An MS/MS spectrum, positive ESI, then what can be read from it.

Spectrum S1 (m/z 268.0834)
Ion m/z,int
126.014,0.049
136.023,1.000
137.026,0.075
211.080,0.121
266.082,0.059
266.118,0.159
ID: Tentative formulas, best first: C12H14NO6+ (40% of fragment height). The first would be C12H13NO6 as [M+H]+. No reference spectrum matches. It comes off at 32 s.

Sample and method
Species: Paenibacillus peoriae
Acquired on: impact HD
Extract: 50% methanol in water
Time: day 0
Material: ground coffee culture extract
Study: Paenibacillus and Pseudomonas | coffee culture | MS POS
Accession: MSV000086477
